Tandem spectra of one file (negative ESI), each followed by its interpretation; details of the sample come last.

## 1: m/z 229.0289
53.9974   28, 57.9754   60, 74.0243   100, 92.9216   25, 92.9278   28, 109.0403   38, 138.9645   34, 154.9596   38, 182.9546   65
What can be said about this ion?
Tentative composition C8H9N2O4S-. Retention time: 5.7 min. Collision energy 35.

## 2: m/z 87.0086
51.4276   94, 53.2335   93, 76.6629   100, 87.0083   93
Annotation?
The ion is C3H3O3-. May be an in-source fragment. Some main peaks are unassigned, so the spectrum may be mixed. Retention time: 5.7 min. Collision energy 35.

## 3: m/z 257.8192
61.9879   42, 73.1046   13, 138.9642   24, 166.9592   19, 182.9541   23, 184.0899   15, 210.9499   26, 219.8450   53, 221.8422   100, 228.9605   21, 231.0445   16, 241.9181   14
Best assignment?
Likely inorganic or metal-containing ion. Retention time: 5.5 min. Collision energy 35.

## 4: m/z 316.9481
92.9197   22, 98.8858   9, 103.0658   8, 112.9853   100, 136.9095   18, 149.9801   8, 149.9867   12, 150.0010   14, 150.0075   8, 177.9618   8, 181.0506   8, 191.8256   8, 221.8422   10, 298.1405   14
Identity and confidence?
Likely inorganic or metal-containing ion. Retention time: 5.5 min. Collision energy 35.

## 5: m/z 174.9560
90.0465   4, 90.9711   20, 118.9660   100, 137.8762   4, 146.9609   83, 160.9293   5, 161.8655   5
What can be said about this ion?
Reads as calcium adduct ion (CaC3H3O6-). Retention time: 5.7 min. Collision energy 35.

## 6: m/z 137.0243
93.0341   100 C6H5O- (loss of CO2), 109.0294   30 C6H5O2- (loss of CO), 137.0238   35 precursor
What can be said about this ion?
Tentative composition C7H5O3-. Another ion of the same compound would help confirm this. The spectrum may be mixed. Retention time: 5.6 min. Collision energy 35.

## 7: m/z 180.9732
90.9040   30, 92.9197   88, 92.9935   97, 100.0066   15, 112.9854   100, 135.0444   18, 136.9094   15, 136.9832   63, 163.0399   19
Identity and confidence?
Likely inorganic or metal-containing ion. Retention time: 5.6 min. Collision energy 35.

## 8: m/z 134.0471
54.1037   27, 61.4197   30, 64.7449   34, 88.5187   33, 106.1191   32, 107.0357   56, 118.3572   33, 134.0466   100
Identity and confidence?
The ion is C5H4N5-. This scan alone may not settle the call. Some main peaks are unassigned, so the spectrum may be mixed. Retention time: 5.8 min. Collision energy 35.

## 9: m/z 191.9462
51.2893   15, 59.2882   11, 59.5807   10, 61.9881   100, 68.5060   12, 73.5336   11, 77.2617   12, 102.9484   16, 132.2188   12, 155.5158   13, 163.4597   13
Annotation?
Likely inorganic or metal-containing ion. This scan alone may not settle the call. Retention time: 5.6 min. Collision energy 35.

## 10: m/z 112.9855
68.9955   100 CF3- (loss of CO2)
What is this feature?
[M-H]- of C2HF3O2; best candidate, uncertain: Trifluoroacetic acid, O=C(O)C(F)(F)F. Retention time: 5.6 min. Collision energy 35.
Structure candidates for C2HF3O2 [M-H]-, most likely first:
- Trifluoroacetic acid, O=C(O)C(F)(F)F (0.60)
- other (0.40)

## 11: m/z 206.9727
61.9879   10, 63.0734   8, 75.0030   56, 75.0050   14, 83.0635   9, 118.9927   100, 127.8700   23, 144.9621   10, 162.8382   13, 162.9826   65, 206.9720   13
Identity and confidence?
Likely inorganic or metal-containing ion. This scan alone may not settle the call. Retention time: 5.8 min. Collision energy 35.

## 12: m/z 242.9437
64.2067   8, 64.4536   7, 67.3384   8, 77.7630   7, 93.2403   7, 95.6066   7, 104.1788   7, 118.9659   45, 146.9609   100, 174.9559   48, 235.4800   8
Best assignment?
Likely inorganic or metal-containing ion. This scan alone may not settle the call. Retention time: 5.6 min. Collision energy 35.

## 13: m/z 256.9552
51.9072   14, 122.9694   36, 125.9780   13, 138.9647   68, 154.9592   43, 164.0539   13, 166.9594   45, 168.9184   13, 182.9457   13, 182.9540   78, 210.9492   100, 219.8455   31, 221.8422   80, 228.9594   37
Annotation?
Likely inorganic or metal-containing ion. Retention time: 5.7 min. Collision energy 35.

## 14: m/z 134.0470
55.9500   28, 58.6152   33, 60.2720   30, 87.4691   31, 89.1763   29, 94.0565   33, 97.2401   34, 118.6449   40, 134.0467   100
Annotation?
Tentative composition C5H4N5-. This scan alone may not settle the call. Some main peaks are unassigned, so the spectrum may be mixed. Retention time: 5.5 min. Collision energy 35.

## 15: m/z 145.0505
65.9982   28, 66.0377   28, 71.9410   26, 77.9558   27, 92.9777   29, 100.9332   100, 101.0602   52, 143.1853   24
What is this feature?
Tentative composition C6H9O4-. This scan alone may not settle the call. Some main peaks are unassigned, so the spectrum may be mixed. The spectrum may be mixed. Retention time: 5.6 min. Collision energy 35.

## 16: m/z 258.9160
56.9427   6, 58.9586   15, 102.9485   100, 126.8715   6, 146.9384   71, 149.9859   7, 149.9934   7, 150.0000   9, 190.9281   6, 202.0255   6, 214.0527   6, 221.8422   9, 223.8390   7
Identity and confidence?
Likely inorganic or metal-containing ion. Retention time: 5.6 min. Collision energy 35.

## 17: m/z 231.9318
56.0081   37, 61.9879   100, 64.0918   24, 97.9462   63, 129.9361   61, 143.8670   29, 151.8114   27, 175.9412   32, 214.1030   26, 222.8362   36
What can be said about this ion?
Likely inorganic or metal-containing ion. This scan alone may not settle the call. Retention time: 5.7 min. Collision energy 35.

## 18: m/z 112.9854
68.9955   100 CF3- (loss of CO2)
Which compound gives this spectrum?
Likely Trifluoroacetic acid, O=C(O)C(F)(F)F (C2HF3O2, [M-H]-). This scan alone may not settle the call. Retention time: 5.5 min. Collision energy 35.
Structure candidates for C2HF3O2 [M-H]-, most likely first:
- Trifluoroacetic acid, O=C(O)C(F)(F)F (0.77)
- other (0.23)

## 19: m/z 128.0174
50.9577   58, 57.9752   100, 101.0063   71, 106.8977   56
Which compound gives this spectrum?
Likely inorganic or metal-containing ion. Retention time: 5.6 min. Collision energy 35.

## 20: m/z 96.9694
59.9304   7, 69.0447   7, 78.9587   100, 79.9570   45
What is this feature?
Likely inorganic or metal-containing ion. Retention time: 5.5 min. Collision energy 35.

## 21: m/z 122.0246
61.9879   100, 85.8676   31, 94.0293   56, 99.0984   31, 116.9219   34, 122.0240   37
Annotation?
Tentative composition C6H4NO2-. This scan alone may not settle the call. Some main peaks are unassigned, so the spectrum may be mixed. Retention time: 5.8 min. Collision energy 35.

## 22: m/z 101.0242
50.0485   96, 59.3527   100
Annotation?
Tentative composition C4H5O3-. May be an in-source fragment. Some main peaks are unassigned, so the spectrum may be mixed. Retention time: 5.7 min. Collision energy 35.

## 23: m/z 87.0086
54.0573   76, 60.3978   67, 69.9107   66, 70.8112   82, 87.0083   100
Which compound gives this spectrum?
The ion is C3H3O3-. May be an in-source fragment. Some main peaks are unassigned, so the spectrum may be mixed. Retention time: 5.6 min. Collision energy 35.

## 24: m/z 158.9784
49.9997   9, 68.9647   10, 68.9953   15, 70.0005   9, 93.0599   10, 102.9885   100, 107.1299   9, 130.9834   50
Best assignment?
Reads as magnesium adduct ion (MgC3H3O6-). This scan alone may not settle the call. Retention time: 5.5 min. Collision energy 35.

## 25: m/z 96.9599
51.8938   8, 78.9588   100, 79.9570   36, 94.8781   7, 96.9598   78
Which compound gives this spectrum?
Likely inorganic or metal-containing ion. The spectrum may be mixed. Retention time: 5.8 min. Collision energy 35.

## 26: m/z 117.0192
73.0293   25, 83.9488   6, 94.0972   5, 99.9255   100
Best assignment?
Likely inorganic or metal-containing ion. The spectrum may be mixed. Retention time: 5.7 min. Collision energy 35.

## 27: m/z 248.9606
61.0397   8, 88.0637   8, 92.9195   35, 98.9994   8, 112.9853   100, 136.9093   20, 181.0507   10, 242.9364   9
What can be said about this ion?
Likely inorganic or metal-containing ion. This scan alone may not settle the call. Retention time: 5.5 min. Collision energy 35.

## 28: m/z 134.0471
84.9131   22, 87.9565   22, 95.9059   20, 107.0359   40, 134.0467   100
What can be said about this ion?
Tentative composition C5H4N5-. Retention time: 5.7 min. Collision energy 35.

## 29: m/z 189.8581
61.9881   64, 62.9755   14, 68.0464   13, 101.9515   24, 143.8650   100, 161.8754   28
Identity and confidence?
Likely inorganic or metal-containing ion. This scan alone may not settle the call. Retention time: 5.8 min. Collision energy 35.

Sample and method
Source: Vibrio cholerae
MS platform: Thermo Fusion Orbitrap
Sample: material: bacterial cells; strain: N16961 background; genotype: wild type; method: rp neg; sample source: Bacterial origin
Study: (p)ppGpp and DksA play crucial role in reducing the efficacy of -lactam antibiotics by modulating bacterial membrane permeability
